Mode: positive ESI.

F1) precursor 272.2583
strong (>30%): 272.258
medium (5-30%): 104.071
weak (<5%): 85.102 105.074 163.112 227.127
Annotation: Likely 2-(Dodecyldimethylammonio)acetate, CCCCCCCCCCCC[N+](C)(C)CC(=O)[O-] or a close isomer (C16H33NO2, [M+H]+). Likely class: Carboxylic acids and derivatives. tR 4.7 min.
Peaks: 85.102 = C6H13+ (C10H21NO2 lost); 104.071 = C4H10NO2+ (C12H24 lost); 272.258 = C16H34NO2+ (precursor)
Ranked candidates for C16H33NO2 [M+H]+: 2-(Dodecyldimethylammonio)acetate, CCCCCCCCCCCC[N+](C)(C)CC(=O)[O-]: 0.79; something else: 0.21

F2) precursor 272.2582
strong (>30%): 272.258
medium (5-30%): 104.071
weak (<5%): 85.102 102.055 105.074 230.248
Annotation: Likely 2-(Dodecyldimethylammonio)acetate, CCCCCCCCCCCC[N+](C)(C)CC(=O)[O-] or a close isomer (C16H33NO2, [M+H]+). Likely class: Carboxylic acids and derivatives. tR 4.8 min.
Peaks: 85.102 = C6H13+ (C10H21NO2 lost); 104.071 = C4H10NO2+ (C12H24 lost); 272.258 = C16H34NO2+ (precursor)
Ranked candidates for C16H33NO2 [M+H]+: 2-(Dodecyldimethylammonio)acetate, CCCCCCCCCCCC[N+](C)(C)CC(=O)[O-]: 0.79; something else: 0.21

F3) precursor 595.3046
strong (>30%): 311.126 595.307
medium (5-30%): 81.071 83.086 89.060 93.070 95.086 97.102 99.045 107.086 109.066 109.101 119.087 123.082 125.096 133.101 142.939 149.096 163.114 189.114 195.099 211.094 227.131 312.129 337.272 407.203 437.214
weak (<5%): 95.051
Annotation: Fragments with one fitting formula: 149.096 C10H13O+, 133.101 C10H13+, 125.096 C8H13O+, 109.101 C8H13+, 107.086 C8H11+, 99.045 C5H7O2+, 95.086 C7H11+, 93.070 C7H9+, 89.060 C4H9O2+, 83.086 C6H11+, 81.071 C6H9+. Formula: undetermined. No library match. tR 5.0 min.

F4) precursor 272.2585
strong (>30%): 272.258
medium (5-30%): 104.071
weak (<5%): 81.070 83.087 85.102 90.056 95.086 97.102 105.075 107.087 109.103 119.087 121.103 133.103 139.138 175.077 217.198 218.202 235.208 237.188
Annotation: Composition C16H34NO2+; not identified further. This scan alone may not settle the call. tR 5.1 min.
Peaks: 81.070 = C6H9+ (C10H25NO2 lost); 85.102 = C6H13+ (C10H21NO2 lost); 95.086 = C7H11+ (C9H23NO2 lost); 104.071 = C4H10NO2+ (C12H24 lost); 272.258 = C16H34NO2+ (precursor)

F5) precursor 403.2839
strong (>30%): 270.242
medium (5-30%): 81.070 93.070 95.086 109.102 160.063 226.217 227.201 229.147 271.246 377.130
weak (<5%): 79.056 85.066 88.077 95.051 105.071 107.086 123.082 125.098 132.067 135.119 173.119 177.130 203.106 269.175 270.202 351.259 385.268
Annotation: Fragments with one fitting formula: 109.102 C8H13+, 95.086 C7H11+, 93.070 C7H9+, 81.070 C6H9+. Formula: undetermined. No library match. tR 4.6 min.

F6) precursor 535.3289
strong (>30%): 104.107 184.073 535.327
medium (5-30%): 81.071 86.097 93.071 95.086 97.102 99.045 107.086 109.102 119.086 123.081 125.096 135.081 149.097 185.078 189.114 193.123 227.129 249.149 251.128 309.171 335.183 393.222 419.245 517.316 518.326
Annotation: Fragments with one fitting formula: 149.097 C10H13O+, 125.096 C8H13O+, 119.086 C9H11+, 107.086 C8H11+, 104.107 C5H14NO+, 86.097 C5H12N+. Formula: undetermined. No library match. tR 4.5 min.

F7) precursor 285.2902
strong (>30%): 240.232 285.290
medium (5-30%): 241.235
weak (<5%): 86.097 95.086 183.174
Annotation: Likely N-[3-(Dimethylamino)propyl]dodecanamide, CCCCCCCCCCCC(=O)NCCCN(C)C or a close isomer (C17H36N2O, [M+H]+). Likely class: Fatty Acyls. tR 4.5 min.
Peaks: 240.232 = C15H30NO+ (C2H7N lost); 285.290 = C17H37N2O+ (precursor)
Ranked candidates for C17H36N2O [M+H]+: N-[3-(Dimethylamino)propyl]dodecanamide, CCCCCCCCCCCC(=O)NCCCN(C)C: 0.90; something else: 0.10

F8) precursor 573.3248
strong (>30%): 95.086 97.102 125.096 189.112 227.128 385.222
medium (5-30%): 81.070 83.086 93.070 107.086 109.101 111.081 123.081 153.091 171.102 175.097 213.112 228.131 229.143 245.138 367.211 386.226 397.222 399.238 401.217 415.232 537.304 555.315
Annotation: Tentative composition C29H49O11+. This ion alone may not settle the call. tR 5.0 min.
Peaks: 81.070 = C6H9+; 83.086 = C6H11+; 93.070 = C7H9+; 95.086 = C7H11+; 97.102 = C7H13+; 107.086 = C8H11+; 109.101 = C8H13+; 111.081 = C7H11O+; 123.081 = C8H11O+; 125.096 = C8H13O+; 153.091 = C9H13O2+; 171.102 = C9H15O3+; 175.097 = C8H15O4+; 189.112 = C9H17O4+; 213.112 = C11H17O4+; 227.128 = C12H19O4+; 229.143 = C12H21O4+; 245.138 = C12H21O5+; 367.211 = C20H31O6+; 385.222 = C20H33O7+ (C9H16O4 lost); 397.222 = C21H33O7+ (C8H16O4 lost); 399.238 = C21H35O7+ (C8H14O4 lost); 401.217 = C20H33O8+ (C9H16O3 lost); 415.232 = C21H35O8+ (C8H14O3 lost); 555.315 = C29H47O10+ (H2O lost)

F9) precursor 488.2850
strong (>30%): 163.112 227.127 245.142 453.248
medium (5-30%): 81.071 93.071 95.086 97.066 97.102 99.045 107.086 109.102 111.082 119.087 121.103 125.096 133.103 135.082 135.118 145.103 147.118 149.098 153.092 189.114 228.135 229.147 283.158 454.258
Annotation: Precursor loses H2O + NH3 to 453.248. Fragments with one fitting formula: 163.112 C11H15O+, 125.096 C8H13O+, 109.102 C8H13+, 107.086 C8H11+, 95.086 C7H11+. Formula: undetermined. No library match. tR 4.5 min.

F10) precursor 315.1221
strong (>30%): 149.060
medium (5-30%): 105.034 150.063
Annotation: Likely Diethylene glycol dibenzoate, O=C(OCCOCCOC(=O)c1ccccc1)c1ccccc1 or a close isomer (C18H18O5, [M+H]+). tR 5.0 min.
Peaks: 105.034 = C7H5O+; 149.060 = C9H9O2+ (C9H10O3 lost)
Ranked candidates for C18H18O5 [M+H]+: Diethylene glycol dibenzoate, O=C(OCCOCCOC(=O)c1ccccc1)c1ccccc1: 0.42; something else: 0.58

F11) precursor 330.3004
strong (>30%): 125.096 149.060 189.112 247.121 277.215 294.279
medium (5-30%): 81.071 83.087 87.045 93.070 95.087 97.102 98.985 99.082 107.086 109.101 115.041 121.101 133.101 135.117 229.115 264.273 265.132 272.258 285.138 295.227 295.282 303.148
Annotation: Tentative composition C19H40NO3+. tR 4.7 min.

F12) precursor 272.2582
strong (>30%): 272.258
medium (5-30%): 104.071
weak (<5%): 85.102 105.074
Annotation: Likely 2-(Dodecyldimethylammonio)acetate, CCCCCCCCCCCC[N+](C)(C)CC(=O)[O-] or a close isomer (C16H33NO2, [M+H]+). Likely class: Carboxylic acids and derivatives. tR 4.6 min.
Peaks: 85.102 = C6H13+ (C10H21NO2 lost); 104.071 = C4H10NO2+ (C12H24 lost); 272.258 = C16H34NO2+ (precursor)
Ranked candidates for C16H33NO2 [M+H]+: 2-(Dodecyldimethylammonio)acetate, CCCCCCCCCCCC[N+](C)(C)CC(=O)[O-]: 0.79; something else: 0.21

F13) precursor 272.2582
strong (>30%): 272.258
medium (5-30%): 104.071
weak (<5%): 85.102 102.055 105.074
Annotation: Likely 2-(Dodecyldimethylammonio)acetate, CCCCCCCCCCCC[N+](C)(C)CC(=O)[O-] or a close isomer (C16H33NO2, [M+H]+). Likely class: Carboxylic acids and derivatives. tR 4.5 min.
Peaks: 85.102 = C6H13+ (C10H21NO2 lost); 104.071 = C4H10NO2+ (C12H24 lost); 272.258 = C16H34NO2+ (precursor)
Ranked candidates for C16H33NO2 [M+H]+: 2-(Dodecyldimethylammonio)acetate, CCCCCCCCCCCC[N+](C)(C)CC(=O)[O-]: 0.79; something else: 0.21

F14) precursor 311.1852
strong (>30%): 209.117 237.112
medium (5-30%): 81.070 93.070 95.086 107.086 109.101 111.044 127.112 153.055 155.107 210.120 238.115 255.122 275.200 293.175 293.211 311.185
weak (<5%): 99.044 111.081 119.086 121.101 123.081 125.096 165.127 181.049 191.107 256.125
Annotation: Ion C17H27O5+, likely [M+H]+ of C17H26O5; structure open. tR 4.6 min.
Peaks: 81.070 = C6H9+; 93.070 = C7H9+; 95.086 = C7H11+; 99.044 = C5H7O2+; 107.086 = C8H11+; 109.101 = C8H13+; 111.044 = C6H7O2+; 119.086 = C9H11+ (C8H16O5 lost); 121.101 = C9H13+ (C8H14O5 lost); 125.096 = C8H13O+ (C9H14O4 lost); 127.112 = C8H15O+ (C9H12O4 lost); 153.055 = C8H9O3+ (C9H18O2 lost); 155.107 = C9H15O2+ (C8H12O3 lost); 181.049 = C9H9O4+ (C8H18O lost); 191.107 = C12H15O2+ (C5H12O3 lost); 209.117 = C12H17O3+ (C5H10O2 lost); 237.112 = C13H17O4+ (C4H10O lost); 255.122 = C13H19O5+ (C4H8 lost); 293.175 = C17H25O4+ (H2O lost); 311.185 = C17H27O5+ (precursor)

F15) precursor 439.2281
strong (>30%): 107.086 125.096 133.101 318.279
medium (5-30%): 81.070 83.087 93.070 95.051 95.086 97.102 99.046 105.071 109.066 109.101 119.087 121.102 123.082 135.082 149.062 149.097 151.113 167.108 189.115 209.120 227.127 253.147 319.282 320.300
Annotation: Fragments with one fitting formula: 133.101 C10H13+, 125.096 C8H13O+, 121.102 C9H13+, 109.101 C8H13+, 107.086 C8H11+, 97.102 C7H13+, 95.086 C7H11+, 93.070 C7H9+, 81.070 C6H9+. Formula: undetermined. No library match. tR 4.4 min.

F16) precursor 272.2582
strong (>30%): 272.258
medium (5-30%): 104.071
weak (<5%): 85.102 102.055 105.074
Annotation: Likely 2-(Dodecyldimethylammonio)acetate, CCCCCCCCCCCC[N+](C)(C)CC(=O)[O-] or a close isomer (C16H33NO2, [M+H]+). Likely class: Carboxylic acids and derivatives. tR 4.9 min.
Peaks: 85.102 = C6H13+ (C10H21NO2 lost); 104.071 = C4H10NO2+ (C12H24 lost); 272.258 = C16H34NO2+ (precursor)
Ranked candidates for C16H33NO2 [M+H]+: 2-(Dodecyldimethylammonio)acetate, CCCCCCCCCCCC[N+](C)(C)CC(=O)[O-]: 0.79; something else: 0.21

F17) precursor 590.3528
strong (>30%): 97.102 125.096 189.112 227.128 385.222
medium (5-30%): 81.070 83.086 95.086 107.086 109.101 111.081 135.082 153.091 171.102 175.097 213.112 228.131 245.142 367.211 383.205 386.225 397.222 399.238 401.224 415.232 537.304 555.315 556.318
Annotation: Tentative composition C29H52NO11+. tR 5.0 min.
Peaks: 81.070 = C6H9+; 83.086 = C6H11+; 95.086 = C7H11+; 97.102 = C7H13+; 107.086 = C8H11+; 109.101 = C8H13+; 111.081 = C7H11O+; 125.096 = C8H13O+; 153.091 = C9H13O2+; 171.102 = C9H15O3+; 175.097 = C8H15O4+; 189.112 = C9H17O4+; 213.112 = C11H17O4+; 227.128 = C12H19O4+; 245.142 = C15H19NO2+•; 367.211 = C20H31O6+; 383.205 = C20H31O7+; 385.222 = C20H33O7+; 397.222 = C21H33O7+ (C8H19NO4 lost); 399.238 = C21H35O7+ (C8H17NO4 lost); 415.232 = C21H35O8+ (C8H17NO3 lost); 555.315 = C29H47O10+ (H2O + NH3 lost)

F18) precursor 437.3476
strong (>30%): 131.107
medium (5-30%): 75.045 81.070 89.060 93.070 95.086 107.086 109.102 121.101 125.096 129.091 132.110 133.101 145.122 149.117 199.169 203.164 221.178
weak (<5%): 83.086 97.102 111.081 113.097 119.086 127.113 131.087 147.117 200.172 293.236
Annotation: Ion C23H49O7+, likely [M+H]+ of C23H48O7; structure open. Likely class: Organooxygen compounds. This scan alone may not settle the call. tR 5.1 min.
Peaks: 75.045 = C3H7O2+; 81.070 = C6H9+; 83.086 = C6H11+; 89.060 = C4H9O2+; 93.070 = C7H9+; 95.086 = C7H11+; 107.086 = C8H11+; 109.102 = C8H13+; 111.081 = C7H11O+; 121.101 = C9H13+; 125.096 = C8H13O+; 129.091 = C7H13O2+; 131.107 = C7H15O2+; 133.101 = C10H13+; 145.122 = C8H17O2+; 147.117 = C11H15+; 149.117 = C7H17O3+; 199.169 = C12H23O2+; 203.164 = C11H23O3+
Ranked candidates for C23H48O7 [M+H]+: CCCCCCCCCCCOCCOCCOCCOCCOCCOCCO: 0.38; something else: 0.62

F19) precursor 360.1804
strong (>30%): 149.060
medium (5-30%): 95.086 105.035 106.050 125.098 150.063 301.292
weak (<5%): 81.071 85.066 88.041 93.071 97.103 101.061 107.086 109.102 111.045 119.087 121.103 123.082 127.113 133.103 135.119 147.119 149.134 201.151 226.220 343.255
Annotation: Tentative composition C20H26NO5+. This scan alone may not settle the call. tR 5.0 min.
Peaks: 95.086 = C7H11+; 107.086 = C8H11+; 109.102 = C8H13+; 149.060 = C9H9O2+

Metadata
Listed for the study as a whole: Homo sapiens, environmental samples
Acquired on: Orbitrap (Q-Exactive)
Study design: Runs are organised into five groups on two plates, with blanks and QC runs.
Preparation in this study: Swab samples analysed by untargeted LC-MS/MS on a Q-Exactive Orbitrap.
Sample metadata: material: swab
Repository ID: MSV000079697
